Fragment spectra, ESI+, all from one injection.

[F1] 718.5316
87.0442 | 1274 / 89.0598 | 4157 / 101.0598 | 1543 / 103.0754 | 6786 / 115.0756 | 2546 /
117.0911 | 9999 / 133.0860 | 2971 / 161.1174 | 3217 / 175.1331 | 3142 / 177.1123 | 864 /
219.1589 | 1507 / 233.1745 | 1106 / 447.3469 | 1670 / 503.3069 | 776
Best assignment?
C35H76NO13+; most likely C35H72O13 as [M+NH4]+. No structure assigned. RT = 9.5 min.
Peak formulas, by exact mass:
87.0442 C4H7O2+
89.0598 C4H9O2+
101.0598 C5H9O2+
103.0754 C5H11O2+
115.0756 C6H11O2+
117.0911 C6H13O2+
133.0860 C6H13O3+
161.1174 C8H17O3+
175.1331 C9H19O3+
177.1123 C8H17O4+
219.1589 C11H23O4+
233.1745 C12H25O4+
503.3069 C22H47O12+
Structure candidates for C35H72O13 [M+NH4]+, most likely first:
CC(O)COC(C)COC(C)COC(C)COC(C)COC(C)COC(C)COC(C)COC(C)COC(C)COC(C)COCCO (in silico) 0.13
CC(CO)OCC(C)OCC(C)OCC(C)OCC(C)OCC(C)OCC(C)OCC(C)OCC(C)OCC(C)OCC(C)OCCO (in silico) 0.05
not listed 0.82

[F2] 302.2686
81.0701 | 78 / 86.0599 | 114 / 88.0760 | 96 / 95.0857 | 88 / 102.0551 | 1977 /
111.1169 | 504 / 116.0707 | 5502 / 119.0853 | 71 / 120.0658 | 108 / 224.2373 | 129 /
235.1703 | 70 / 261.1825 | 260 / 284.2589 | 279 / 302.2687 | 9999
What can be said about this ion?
Likely CCCCCCCCCCCCCNC(C(=O)O)C(C)O or a close isomer (C17H35NO3, [M+H]+). RT = 9.5 min.
Peak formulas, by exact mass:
102.0551 C4H8NO2+
111.1169 C8H15+ loss of C9H21NO3
116.0707 C5H10NO2+ loss of C12H26O
284.2589 C17H34NO2+ loss of H2O
302.2687 precursor
Structure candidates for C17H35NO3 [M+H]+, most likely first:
CCCCCCCCCCCCCNC(C(=O)O)C(C)O 0.72
not listed 0.28

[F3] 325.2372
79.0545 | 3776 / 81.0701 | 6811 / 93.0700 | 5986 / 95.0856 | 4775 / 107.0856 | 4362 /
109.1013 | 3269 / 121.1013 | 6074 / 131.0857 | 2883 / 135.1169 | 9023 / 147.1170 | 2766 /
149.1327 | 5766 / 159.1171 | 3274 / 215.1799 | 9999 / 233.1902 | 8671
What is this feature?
Probably MG 16:3, C19H32O4, as [M+H]+. RT = 9.5 min.
Peak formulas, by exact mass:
79.0545 C6H7+
81.0701 C6H9+
93.0700 C7H9+
95.0856 C7H11+
107.0856 C8H11+
109.1013 C8H13+
121.1013 C9H13+
131.0857 C10H11+ loss of C9H22O4
135.1169 C10H15+ loss of C9H18O4
147.1170 C11H15+ loss of C8H18O4
149.1327 C11H17+ loss of C8H16O4
159.1171 C12H15+ loss of C7H18O4
215.1799 C16H23+ loss of C3H10O4
233.1902 C16H25O+ loss of C3H8O3

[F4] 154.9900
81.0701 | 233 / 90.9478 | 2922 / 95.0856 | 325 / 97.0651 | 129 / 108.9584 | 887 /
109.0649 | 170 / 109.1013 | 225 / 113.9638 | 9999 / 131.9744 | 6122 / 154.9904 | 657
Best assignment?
Likely iron adduct ion: FeC4H7N2O+. RT = 9.5 min

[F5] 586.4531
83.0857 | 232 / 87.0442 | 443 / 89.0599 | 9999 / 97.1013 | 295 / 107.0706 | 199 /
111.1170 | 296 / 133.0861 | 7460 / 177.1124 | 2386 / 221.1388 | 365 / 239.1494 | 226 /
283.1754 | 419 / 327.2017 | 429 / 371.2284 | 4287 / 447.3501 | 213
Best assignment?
C29H64NO10+; most likely C29H60O10 as [M+NH4]+. No structure assigned. RT = 9.6 min.
Peak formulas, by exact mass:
87.0442 C4H7O2+
89.0599 C4H9O2+
133.0861 C6H13O3+
177.1124 C8H17O4+
283.1754 C12H27O7+
327.2017 C14H31O8+
371.2284 C16H35O9+

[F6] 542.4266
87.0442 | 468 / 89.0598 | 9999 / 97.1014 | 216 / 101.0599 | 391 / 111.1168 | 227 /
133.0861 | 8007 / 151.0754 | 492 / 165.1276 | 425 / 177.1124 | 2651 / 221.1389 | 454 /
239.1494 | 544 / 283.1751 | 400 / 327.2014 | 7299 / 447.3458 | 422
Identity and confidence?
C27H60NO9+; most likely C27H56O9 as [M+NH4]+. No structure assigned. RT = 9.6 min.
Peak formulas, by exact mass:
87.0442 C4H7O2+
89.0598 C4H9O2+
133.0861 C6H13O3+
151.0754 C9H11O2+
165.1276 C11H17O+
177.1124 C8H17O4+
221.1389 C10H21O5+
239.1494 C10H23O6+
327.2014 C14H31O8+
Structure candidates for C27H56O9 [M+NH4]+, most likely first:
CCCCCCCCCCCOCCOCCOCCOCCOCCOCCOCCOCCO 0.13
not listed 0.87

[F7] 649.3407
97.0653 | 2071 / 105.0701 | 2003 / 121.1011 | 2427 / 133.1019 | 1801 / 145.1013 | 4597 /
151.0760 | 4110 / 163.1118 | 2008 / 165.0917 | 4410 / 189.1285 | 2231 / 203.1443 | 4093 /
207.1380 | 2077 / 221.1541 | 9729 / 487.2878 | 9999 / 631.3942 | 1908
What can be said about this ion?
Mass differences fit C6H10O5 to 487.2878. Low-mass fragments fit 165.0917 C10H13O2+, 163.1118 C11H15O+, 151.0760 C9H11O2+, 145.1013 C11H13+, 133.1019 C10H13+, 121.1011 C9H13+, 105.0701 C8H9+, 97.0653 C6H9O+. No formula scored well. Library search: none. RT = 9.6 min

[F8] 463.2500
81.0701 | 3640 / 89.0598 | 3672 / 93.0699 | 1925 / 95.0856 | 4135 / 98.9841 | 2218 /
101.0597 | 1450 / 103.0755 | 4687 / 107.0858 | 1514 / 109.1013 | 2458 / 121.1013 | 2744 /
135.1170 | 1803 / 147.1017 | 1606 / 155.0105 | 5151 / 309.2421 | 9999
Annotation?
Low-mass fragments fit 147.1017 C7H15O3+, 135.1170 C10H15+, 121.1013 C9H13+, 109.1013 C8H13+, 107.0858 C8H11+, 103.0755 C5H11O2+, 101.0597 C5H9O2+, 95.0856 C7H11+, 93.0699 C7H9+, 89.0598 C4H9O2+, 81.0701 C6H9+. Formula candidates: C20H40NaO10+ (score 0.23, explains 96%). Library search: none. RT = 9.7 min

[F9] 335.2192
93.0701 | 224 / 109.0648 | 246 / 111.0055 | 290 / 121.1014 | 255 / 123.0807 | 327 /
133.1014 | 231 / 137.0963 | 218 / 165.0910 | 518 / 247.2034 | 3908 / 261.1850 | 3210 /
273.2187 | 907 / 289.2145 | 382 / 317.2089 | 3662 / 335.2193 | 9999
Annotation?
C18H32NaO4+; most likely C18H32O4 as [M+Na]+. No structure assigned. RT = 9.7 min.
Peak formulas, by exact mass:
93.0701 C7H9+
109.0648 C7H9O+
111.0055 C3H4NaO3+
121.1014 C9H13+
123.0807 C8H11O+
133.1014 C10H13+
137.0963 C9H13O+ loss of C9H19NaO3
165.0910 C10H13O2+ loss of C8H19NaO2
247.2034 C15H28NaO+ loss of C3H4O3
261.1850 C17H25O2+ loss of CH7NaO2
273.2187 C17H30NaO+ loss of CH2O3
289.2145 C17H30NaO2+ loss of CH2O2
317.2089 C18H30NaO3+ loss of H2O
335.2193 precursor

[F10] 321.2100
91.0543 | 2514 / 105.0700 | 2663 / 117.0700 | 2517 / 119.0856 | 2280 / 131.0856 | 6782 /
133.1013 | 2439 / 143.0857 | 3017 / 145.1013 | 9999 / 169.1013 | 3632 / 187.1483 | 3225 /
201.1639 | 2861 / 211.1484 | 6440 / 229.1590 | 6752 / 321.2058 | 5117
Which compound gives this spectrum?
Low-mass fragments fit 145.1013 C11H13+, 143.0857 C11H11+, 133.1013 C10H13+, 131.0856 C10H11+, 119.0856 C9H11+, 117.0700 C9H9+, 105.0700 C8H9+, 91.0543 C7H7+. No formula scored well. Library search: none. RT = 9.7 min

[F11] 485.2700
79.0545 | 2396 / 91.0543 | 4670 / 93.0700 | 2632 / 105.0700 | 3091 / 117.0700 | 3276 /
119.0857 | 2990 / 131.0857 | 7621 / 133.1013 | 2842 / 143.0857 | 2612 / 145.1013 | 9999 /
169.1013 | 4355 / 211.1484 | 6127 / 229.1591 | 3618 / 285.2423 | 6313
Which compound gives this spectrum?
Low-mass fragments fit 169.1013 C13H13+, 145.1013 C11H13+, 143.0857 C11H11+, 133.1013 C10H13+, 131.0857 C10H11+, 119.0857 C9H11+, 117.0700 C9H9+, 105.0700 C8H9+, 93.0700 C7H9+, 91.0543 C7H7+, 79.0545 C6H7+. Formula candidates: C32H37O4+ (score 0.38, explains 96%). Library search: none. RT = 9.7 min

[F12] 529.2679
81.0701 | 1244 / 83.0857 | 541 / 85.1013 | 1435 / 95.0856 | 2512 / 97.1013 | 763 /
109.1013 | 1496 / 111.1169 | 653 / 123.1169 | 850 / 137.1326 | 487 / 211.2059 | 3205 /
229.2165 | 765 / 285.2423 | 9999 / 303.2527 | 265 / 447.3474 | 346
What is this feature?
Probably SQMG 14:0, C23H44O11S, as [M+H]+. RT = 9.7 min.
Peak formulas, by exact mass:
81.0701 C6H9+
83.0857 C6H11+
85.1013 C6H13+
95.0856 C7H11+
97.1013 C7H13+
109.1013 C8H13+
111.1169 C8H15+
123.1169 C9H15+
137.1326 C10H17+
211.2059 C14H27O+
229.2165 C14H29O2+
285.2423 C17H33O3+

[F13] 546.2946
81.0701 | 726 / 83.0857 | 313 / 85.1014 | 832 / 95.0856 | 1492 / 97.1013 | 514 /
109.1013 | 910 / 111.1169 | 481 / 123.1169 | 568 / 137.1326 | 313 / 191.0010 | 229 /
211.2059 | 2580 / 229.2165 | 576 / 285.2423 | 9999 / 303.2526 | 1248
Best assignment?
Tentatively the lipid SQMG 14:0 (C23H44O11S, [M+NH4]+). RT = 9.7 min.
Peak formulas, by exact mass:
81.0701 C6H9+
85.1014 C6H13+
95.0856 C7H11+
97.1013 C7H13+
109.1013 C8H13+
111.1169 C8H15+
123.1169 C9H15+
211.2059 C14H27O+
229.2165 C14H29O2+
285.2423 C17H33O3+
303.2526 C17H35O4+

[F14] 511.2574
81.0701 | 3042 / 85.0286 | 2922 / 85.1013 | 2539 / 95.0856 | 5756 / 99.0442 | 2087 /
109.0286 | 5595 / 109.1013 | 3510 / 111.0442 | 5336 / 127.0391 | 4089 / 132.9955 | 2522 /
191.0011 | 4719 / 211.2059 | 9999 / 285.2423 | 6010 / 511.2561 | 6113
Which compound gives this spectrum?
Tentatively the lipid SQMG 14:0 (C23H44O11S, [M+H-H2O]+). RT = 9.7 min.
Peak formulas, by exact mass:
81.0701 C6H9+
85.0286 C4H5O2+
85.1013 C6H13+
95.0856 C7H11+
99.0442 C5H7O2+
109.0286 C6H5O2+
109.1013 C8H13+
111.0442 C6H7O2+
127.0391 C6H7O3+
132.9955 C4H5O3S+
191.0011 C6H7O5S+
211.2059 C14H27O+
285.2423 C17H33O3+
511.2561 precursor

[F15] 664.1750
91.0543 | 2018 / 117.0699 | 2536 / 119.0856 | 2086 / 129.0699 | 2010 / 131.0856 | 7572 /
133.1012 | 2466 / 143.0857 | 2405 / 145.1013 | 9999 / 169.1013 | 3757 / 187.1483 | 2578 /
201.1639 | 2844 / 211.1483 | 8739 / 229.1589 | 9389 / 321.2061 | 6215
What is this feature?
Low-mass fragments fit 169.1013 C13H13+, 145.1013 C11H13+, 143.0857 C11H11+, 133.1012 C10H13+, 131.0856 C10H11+, 129.0699 C10H9+, 119.0856 C9H11+, 117.0699 C9H9+, 91.0543 C7H7+. Formula candidates: C26H34NO19+ (score 0.34, explains 100%). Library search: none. RT = 9.7 min

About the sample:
Source: Pseudo-nitzschia galaxiae
Mass spectrometer: Q-Exactive
Sample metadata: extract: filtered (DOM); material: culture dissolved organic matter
Title: Pseudonitzschia Metabolomes
MassIVE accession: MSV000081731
